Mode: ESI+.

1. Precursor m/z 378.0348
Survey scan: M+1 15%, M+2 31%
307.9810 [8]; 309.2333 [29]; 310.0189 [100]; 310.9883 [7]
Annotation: Reads as inorganic or metal-containing ion. A better scan would help confirm this. Confidence 0.78. Elutes at 2795 s. CE 35.

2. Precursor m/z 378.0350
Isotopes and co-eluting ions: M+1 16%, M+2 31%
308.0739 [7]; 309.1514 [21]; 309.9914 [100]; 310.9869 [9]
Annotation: Reads as inorganic or metal-containing ion. A better scan would help confirm this. Confidence 0.78. Elutes at 2778 s. CE 35.

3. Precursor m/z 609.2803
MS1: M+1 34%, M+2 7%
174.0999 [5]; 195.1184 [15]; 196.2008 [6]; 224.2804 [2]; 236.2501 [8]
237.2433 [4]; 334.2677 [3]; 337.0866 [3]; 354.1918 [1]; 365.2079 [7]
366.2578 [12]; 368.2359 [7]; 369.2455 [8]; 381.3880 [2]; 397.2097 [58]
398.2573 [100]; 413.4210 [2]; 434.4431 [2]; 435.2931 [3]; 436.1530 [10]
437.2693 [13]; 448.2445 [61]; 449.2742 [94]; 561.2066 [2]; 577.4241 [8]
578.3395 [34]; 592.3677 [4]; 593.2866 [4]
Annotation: [M+H]+ of C33H40N2O9; best candidate, uncertain: Reserpine, COC(=O)C1C2CC3c4[nH]c5cc(OC)ccc5c4CCN3CC2CC(OC(=O)c2cc(OC)c(OC)c(OC)c2)C1OC. A better scan would help confirm this. Confidence 0.53. Elutes at 2780 s. CE 35.
Ranked candidates for C33H40N2O9 [M+H]+: Reserpine, COC(=O)C1C2CC3c4[nH]c5cc(OC)ccc5c4CCN3CC2CC(OC(=O)c2cc(OC)c(OC)c(OC)c2)C1OC (0.53) | Methoserpidine, COC(=O)C1C2CC3c4[nH]c5ccc(OC)cc5c4CCN3CC2CC(OC(=O)c2cc(OC)c(OC)c(OC)c2)C1OC (0.22) | something else (0.25)
Peak assignments: m/z 437.2693 C28H37O4+ | m/z 368.2359 C27H30N+ | m/z 195.1184 C15H15+

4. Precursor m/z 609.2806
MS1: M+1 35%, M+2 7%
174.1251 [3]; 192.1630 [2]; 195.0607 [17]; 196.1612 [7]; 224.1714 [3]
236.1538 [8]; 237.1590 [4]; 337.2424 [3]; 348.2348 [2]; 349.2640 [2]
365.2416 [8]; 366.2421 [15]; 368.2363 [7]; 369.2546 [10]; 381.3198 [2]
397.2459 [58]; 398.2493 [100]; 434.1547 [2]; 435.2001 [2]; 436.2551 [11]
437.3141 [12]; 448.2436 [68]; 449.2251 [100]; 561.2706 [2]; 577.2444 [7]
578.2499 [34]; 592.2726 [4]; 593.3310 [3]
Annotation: [M+H]+ of C33H40N2O9; best candidate, uncertain: Reserpine, COC(=O)C1C2CC3c4[nH]c5cc(OC)ccc5c4CCN3CC2CC(OC(=O)c2cc(OC)c(OC)c(OC)c2)C1OC. A better scan would help confirm this. Confidence 0.52. Elutes at 2774 s. CE 35.
Ranked candidates for C33H40N2O9 [M+H]+: Reserpine, COC(=O)C1C2CC3c4[nH]c5cc(OC)ccc5c4CCN3CC2CC(OC(=O)c2cc(OC)c(OC)c(OC)c2)C1OC (0.52) | Methoserpidine, COC(=O)C1C2CC3c4[nH]c5ccc(OC)cc5c4CCN3CC2CC(OC(=O)c2cc(OC)c(OC)c(OC)c2)C1OC (0.07) | something else (0.41)
Peak assignments: m/z 398.2493 C28H32NO+ | m/z 368.2363 C27H30N+ | m/z 366.2421 C24H32NO2+ | m/z 365.2416 C20H33N2O4+ | m/z 195.0607 C5H11N2O6+

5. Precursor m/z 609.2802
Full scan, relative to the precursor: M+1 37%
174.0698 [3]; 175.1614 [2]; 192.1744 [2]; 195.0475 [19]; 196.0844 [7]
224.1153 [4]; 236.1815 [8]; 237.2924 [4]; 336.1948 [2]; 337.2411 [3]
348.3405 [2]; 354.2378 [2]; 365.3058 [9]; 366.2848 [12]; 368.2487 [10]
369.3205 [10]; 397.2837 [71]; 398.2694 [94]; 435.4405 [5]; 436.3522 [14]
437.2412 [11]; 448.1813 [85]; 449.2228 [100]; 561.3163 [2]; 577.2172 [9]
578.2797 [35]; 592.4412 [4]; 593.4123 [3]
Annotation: [M+H]+ of C33H40N2O9; best candidate, uncertain: Reserpine, COC(=O)C1C2CC3c4[nH]c5cc(OC)ccc5c4CCN3CC2CC(OC(=O)c2cc(OC)c(OC)c(OC)c2)C1OC. A better scan would help confirm this. Confidence 0.53. Elutes at 2778 s. CE 35.
Ranked candidates for C33H40N2O9 [M+H]+: Reserpine, COC(=O)C1C2CC3c4[nH]c5cc(OC)ccc5c4CCN3CC2CC(OC(=O)c2cc(OC)c(OC)c(OC)c2)C1OC (0.53) | Methoserpidine, COC(=O)C1C2CC3c4[nH]c5ccc(OC)cc5c4CCN3CC2CC(OC(=O)c2cc(OC)c(OC)c(OC)c2)C1OC (0.22) | something else (0.25)
Peak assignments: m/z 449.2228 C30H29N2O2+ | m/z 437.2412 C26H33N2O4+ | m/z 398.2694 C25H36NO3+ | m/z 397.2837 C25H37N2O2+

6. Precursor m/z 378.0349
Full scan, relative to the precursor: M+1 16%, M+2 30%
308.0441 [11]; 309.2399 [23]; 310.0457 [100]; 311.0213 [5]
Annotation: Reads as inorganic or metal-containing ion. A better scan would help confirm this. Confidence 0.78. Elutes at 2775 s. CE 35.

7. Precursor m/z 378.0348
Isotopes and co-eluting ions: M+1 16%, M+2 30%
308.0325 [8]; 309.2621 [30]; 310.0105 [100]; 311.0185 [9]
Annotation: Reads as inorganic or metal-containing ion. A better scan would help confirm this. Confidence 0.78. Elutes at 2776 s. CE 35.

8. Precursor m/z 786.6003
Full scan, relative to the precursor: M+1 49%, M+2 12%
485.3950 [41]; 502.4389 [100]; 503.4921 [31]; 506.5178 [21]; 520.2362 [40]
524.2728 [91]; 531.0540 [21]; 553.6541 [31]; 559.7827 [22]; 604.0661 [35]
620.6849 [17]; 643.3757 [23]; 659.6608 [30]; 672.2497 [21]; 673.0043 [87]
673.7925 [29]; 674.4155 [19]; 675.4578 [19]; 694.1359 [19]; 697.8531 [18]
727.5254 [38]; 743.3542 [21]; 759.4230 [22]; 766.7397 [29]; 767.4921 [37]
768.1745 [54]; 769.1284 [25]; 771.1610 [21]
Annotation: Tentative composition C44H85NO8P+. Some main peaks are unassigned, so the spectrum may be mixed. Elutes at 2795 s. CE 35.

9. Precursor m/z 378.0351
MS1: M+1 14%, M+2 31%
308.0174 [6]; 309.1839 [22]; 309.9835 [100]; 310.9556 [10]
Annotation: Reads as inorganic or metal-containing ion. Confidence 0.65. Elutes at 2773 s. CE 35.

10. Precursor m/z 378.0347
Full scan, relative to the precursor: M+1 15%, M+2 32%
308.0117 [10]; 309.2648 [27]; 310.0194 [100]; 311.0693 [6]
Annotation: Reads as inorganic or metal-containing ion. A better scan would help confirm this. Confidence 0.78. Elutes at 2784 s. CE 35.

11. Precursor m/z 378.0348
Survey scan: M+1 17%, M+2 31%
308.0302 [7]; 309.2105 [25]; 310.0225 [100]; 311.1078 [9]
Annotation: Reads as inorganic or metal-containing ion. A better scan would help confirm this. Confidence 0.78. Elutes at 2789 s. CE 35.

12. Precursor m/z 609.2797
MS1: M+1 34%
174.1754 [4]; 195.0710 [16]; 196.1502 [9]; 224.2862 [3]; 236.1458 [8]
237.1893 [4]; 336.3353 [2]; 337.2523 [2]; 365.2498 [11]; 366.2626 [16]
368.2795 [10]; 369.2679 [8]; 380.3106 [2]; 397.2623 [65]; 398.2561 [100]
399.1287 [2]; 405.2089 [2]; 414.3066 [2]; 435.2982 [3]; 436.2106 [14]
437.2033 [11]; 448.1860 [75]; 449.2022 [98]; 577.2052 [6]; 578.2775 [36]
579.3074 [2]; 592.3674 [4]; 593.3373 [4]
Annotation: [M+H]+ of C33H40N2O9; best candidate, uncertain: Reserpine, COC(=O)C1C2CC3c4[nH]c5cc(OC)ccc5c4CCN3CC2CC(OC(=O)c2cc(OC)c(OC)c(OC)c2)C1OC. A better scan would help confirm this. Confidence 0.53. Elutes at 2794 s. CE 35.
Ranked candidates for C33H40N2O9 [M+H]+: Reserpine, COC(=O)C1C2CC3c4[nH]c5cc(OC)ccc5c4CCN3CC2CC(OC(=O)c2cc(OC)c(OC)c(OC)c2)C1OC (0.53) | Methoserpidine, COC(=O)C1C2CC3c4[nH]c5ccc(OC)cc5c4CCN3CC2CC(OC(=O)c2cc(OC)c(OC)c(OC)c2)C1OC (0.22) | something else (0.25)
Peak assignments: m/z 436.2106 C26H30NO5+

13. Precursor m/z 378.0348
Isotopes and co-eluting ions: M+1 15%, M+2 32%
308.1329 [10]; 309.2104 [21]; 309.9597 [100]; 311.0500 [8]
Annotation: Reads as inorganic or metal-containing ion. A better scan would help confirm this. Confidence 0.78. Elutes at 2787 s. CE 35.

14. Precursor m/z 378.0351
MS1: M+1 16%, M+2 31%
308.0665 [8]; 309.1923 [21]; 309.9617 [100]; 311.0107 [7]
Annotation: Reads as inorganic or metal-containing ion. A better scan would help confirm this. Confidence 0.78. Elutes at 2782 s. CE 35.

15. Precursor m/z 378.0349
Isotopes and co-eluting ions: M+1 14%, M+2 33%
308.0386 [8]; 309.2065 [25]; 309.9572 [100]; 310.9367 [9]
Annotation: Reads as inorganic or metal-containing ion. A better scan would help confirm this. Confidence 0.78. Elutes at 2780 s. CE 35.

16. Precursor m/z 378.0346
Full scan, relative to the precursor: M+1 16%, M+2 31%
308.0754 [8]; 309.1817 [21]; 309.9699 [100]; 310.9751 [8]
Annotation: Reads as inorganic or metal-containing ion. A better scan would help confirm this. Confidence 0.78. Elutes at 2793 s. CE 35.

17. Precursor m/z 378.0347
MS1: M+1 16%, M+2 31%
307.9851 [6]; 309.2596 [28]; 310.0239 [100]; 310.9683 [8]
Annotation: Reads as inorganic or metal-containing ion. A better scan would help confirm this. Confidence 0.78. Elutes at 2791 s. CE 35.

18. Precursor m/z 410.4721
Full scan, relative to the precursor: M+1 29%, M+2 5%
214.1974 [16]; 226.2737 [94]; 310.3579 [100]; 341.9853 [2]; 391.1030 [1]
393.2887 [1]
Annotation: Tentative composition C28H60N+. Some main peaks are unassigned, so the spectrum may be mixed. Elutes at 2782 s. CE 35.

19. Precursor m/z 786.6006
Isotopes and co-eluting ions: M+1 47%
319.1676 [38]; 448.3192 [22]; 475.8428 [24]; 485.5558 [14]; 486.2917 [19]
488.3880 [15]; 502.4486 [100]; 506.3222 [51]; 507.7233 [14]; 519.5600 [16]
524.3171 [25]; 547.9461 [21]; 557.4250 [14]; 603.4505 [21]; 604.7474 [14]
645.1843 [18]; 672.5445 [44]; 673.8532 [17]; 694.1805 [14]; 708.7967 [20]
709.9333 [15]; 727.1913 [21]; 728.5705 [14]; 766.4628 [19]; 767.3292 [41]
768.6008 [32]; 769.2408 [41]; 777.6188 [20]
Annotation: Tentative composition C44H85NO8P+. Some main peaks are unassigned, so the spectrum may be mixed. Elutes at 2779 s. CE 35.

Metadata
Listed for the study as a whole: Jatropha curcas, blank sample
MS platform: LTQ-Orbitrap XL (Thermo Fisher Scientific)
This injection: isolate: KDRI2022_SE15_JC0001; tissue: fruit; dev stage: stage 1 (female flower-buds)
Dataset: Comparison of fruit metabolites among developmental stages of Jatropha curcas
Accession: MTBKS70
